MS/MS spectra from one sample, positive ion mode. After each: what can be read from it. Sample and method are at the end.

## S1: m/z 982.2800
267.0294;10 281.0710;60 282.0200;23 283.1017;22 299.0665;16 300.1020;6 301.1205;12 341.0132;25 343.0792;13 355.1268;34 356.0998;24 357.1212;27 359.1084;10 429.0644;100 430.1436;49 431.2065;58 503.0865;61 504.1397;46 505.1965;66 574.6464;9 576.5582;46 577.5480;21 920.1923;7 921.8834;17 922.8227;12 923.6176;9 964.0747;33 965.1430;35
Ion formula probably C43H52NO25+. A better scan would help confirm this. Estimated probability 0.70. It comes off at 24.8 min.
Assigned peaks: 505.1965 C40H25+ | 431.2065 C24H31O7+ | 430.1436 C29H20NO3+ | 359.1084 C26H15O2+ | 357.1212 C19H19NO6+• | 356.0998 C15H18NO9+ | 355.1268 C16H21NO8+• | 341.0132 C13H9O11+ | 300.1020 C20H14NO2+ | 283.1017 C10H19O9+

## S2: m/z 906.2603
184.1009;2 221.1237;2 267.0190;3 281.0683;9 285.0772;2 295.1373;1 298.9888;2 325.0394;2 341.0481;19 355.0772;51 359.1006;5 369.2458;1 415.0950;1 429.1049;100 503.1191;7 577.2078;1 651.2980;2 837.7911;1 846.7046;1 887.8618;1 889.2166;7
Likely siloxane background ion. A better scan would help confirm this. Estimated probability 0.93. It comes off at 24.2 min.

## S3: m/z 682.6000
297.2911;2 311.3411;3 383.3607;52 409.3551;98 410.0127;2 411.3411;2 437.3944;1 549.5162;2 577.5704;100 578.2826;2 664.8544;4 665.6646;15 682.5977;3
The ion is C41H80NO6+. A better scan would help confirm this. It comes off at 24.7 min.

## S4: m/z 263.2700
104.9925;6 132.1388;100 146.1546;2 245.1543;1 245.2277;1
Ion formula probably C14H35N2O2+. Estimated probability 0.74. It comes off at 24.8 min.
Assigned peaks: 132.1388 C7H18NO+

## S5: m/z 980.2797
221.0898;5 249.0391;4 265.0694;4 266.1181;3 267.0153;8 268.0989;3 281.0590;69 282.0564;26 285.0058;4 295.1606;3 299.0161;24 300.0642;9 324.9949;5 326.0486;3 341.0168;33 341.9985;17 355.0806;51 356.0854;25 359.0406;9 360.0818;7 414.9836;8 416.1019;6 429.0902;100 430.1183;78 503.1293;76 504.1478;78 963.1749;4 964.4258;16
C45H51NNaO22+; most likely C45H51NO22 as [M+Na]+. No structure assigned. A better scan would help confirm this. Estimated probability 0.91. It comes off at 24.6 min.
Assigned peaks: 504.1478 C22H27NNaO11+ | 503.1293 C35H19O4+ | 416.1019 C11H23NNaO14+ | 359.0406 C17H11O9+ | 300.0642 C17H11NNaO3+ | 299.0161 C13H8NaO7+ | 281.0590 C18H10NaO2+ | 267.0153 C11H7O8+ | 265.0694 C11H14NaO6+

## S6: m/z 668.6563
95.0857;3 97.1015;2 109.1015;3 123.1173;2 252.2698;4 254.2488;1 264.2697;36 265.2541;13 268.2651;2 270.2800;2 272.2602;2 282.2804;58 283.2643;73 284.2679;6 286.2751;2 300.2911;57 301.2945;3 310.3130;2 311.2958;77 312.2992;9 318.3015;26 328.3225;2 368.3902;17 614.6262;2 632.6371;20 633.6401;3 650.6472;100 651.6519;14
Probably Cer 42:0;O3, C42H85NO4, as [M+H]+. Estimated probability 0.75. It comes off at 24.8 min.
Assigned peaks: 650.6472 C42H84NO3+ (H2O lost) | 632.6371 C42H82NO2+ (2 H2O lost) | 368.3902 C24H50NO+ | 318.3015 C18H40NO3+ | 311.2958 C20H39O2+ | 300.2911 C18H38NO2+ | 283.2643 C18H35O2+ | 282.2804 C18H36NO+ | 265.2541 C18H33O+ | 264.2697 C18H34N+ | 252.2698 C17H34N+

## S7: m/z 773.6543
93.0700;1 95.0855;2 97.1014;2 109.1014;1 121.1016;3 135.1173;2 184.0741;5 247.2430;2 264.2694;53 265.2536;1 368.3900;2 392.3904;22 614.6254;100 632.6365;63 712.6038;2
Probably PE-Cer 42:1;O2, C44H89N2O6P, as [M+H]+. Estimated probability 0.73. It comes off at 24.3 min.
Assigned peaks: 632.6365 C42H82NO2+ | 614.6254 C42H80NO+ | 392.3904 C26H50NO+ | 264.2694 C18H34N+ | 184.0741 C5H15NO4P+

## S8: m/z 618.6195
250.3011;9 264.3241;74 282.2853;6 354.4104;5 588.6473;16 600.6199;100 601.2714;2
The ion is C41H80NO2+. A better scan would help confirm this. Much of the strong signal is not assigned to this ion. It comes off at 24.9 min.

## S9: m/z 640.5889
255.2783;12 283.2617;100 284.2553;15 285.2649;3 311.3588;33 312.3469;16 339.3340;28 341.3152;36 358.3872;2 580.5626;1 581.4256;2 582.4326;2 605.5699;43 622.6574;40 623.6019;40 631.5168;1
Ion formula probably C39H78NO5+. It comes off at 24.3 min.

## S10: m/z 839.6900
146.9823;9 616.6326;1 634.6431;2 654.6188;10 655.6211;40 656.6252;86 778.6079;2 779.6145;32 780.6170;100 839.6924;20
Ion formula probably C47H95N2NaO6P+. What was isolated is the M+2 isotope of that ion. Estimated probability 0.59. It comes off at 24.3 min.

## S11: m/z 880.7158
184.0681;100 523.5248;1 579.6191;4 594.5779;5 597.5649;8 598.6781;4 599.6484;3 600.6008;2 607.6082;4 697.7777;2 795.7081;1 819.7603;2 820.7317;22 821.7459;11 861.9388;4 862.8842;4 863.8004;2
The ion is C52H99NO7P+. A better scan would help confirm this. It comes off at 24.8 min.

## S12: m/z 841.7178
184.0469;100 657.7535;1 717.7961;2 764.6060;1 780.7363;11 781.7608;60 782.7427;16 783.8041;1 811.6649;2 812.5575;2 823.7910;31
Ion formula probably C49H98N2O6P+. A better scan would help confirm this. It comes off at 24.3 min.

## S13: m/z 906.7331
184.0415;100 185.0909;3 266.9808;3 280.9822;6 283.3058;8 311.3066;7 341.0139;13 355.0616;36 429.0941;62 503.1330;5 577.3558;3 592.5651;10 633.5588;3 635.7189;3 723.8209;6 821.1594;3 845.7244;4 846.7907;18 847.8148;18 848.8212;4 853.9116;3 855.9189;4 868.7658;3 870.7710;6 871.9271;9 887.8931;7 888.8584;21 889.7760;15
Ion formula probably C54H101NO7P+. A better scan would help confirm this. It comes off at 24.5 min.

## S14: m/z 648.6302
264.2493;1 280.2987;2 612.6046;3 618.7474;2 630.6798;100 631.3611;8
Ion formula probably C42H82NO3+. Much of the strong signal is not assigned to this ion. It comes off at 24.5 min.

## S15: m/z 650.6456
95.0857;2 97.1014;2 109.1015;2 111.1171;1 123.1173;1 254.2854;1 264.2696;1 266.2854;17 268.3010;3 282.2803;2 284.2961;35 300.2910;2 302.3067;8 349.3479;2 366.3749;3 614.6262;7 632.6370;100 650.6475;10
Tentatively the lipid Cer 42:1;O2 (C42H83NO3, [M+H]+). Estimated probability 0.67. It comes off at 24.7 min.
Assigned peaks: 650.6475 C42H84NO3+ (precursor) | 632.6370 C42H82NO2+ (H2O lost) | 614.6262 C42H80NO+ (2 H2O lost) | 302.3067 C18H40NO2+ | 284.2961 C18H38NO+ | 266.2854 C18H36N+

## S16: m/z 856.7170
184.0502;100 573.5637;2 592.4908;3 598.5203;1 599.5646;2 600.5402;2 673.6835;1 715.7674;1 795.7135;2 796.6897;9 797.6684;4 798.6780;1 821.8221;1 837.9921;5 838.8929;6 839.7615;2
Ion formula probably C50H99NO7P+. A better scan would help confirm this. Estimated probability 0.79. It comes off at 24.8 min.

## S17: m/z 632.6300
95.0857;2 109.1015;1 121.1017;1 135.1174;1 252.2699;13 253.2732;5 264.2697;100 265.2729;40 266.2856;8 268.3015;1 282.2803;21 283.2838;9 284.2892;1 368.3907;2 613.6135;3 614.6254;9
Likely inorganic or metal-containing ion. A better scan would help confirm this. Estimated probability 0.74. It comes off at 24.4 min.

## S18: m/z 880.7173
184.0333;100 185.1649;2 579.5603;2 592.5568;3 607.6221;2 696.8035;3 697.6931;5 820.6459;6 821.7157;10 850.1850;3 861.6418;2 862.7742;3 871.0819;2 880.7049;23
The ion is C52H99NO7P+. A better scan would help confirm this. Much of the strong signal is not assigned to this ion. It comes off at 24.2 min.

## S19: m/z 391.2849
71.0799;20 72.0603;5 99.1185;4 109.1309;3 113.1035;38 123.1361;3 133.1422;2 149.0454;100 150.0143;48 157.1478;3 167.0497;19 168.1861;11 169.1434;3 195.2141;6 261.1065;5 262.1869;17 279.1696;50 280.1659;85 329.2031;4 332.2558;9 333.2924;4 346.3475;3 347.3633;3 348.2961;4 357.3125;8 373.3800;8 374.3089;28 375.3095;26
The ion is C24H39O4+. A better scan would help confirm this. Much of the strong signal is not assigned to this ion. It comes off at 24.9 min.

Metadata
Acquired on: LTQ Velos ETD
Study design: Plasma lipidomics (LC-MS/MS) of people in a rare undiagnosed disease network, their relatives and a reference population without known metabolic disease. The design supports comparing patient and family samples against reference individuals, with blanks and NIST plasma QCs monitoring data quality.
Run type: pooled QC
Method: LC-MS/MS lipidomics positive mode
Dataset: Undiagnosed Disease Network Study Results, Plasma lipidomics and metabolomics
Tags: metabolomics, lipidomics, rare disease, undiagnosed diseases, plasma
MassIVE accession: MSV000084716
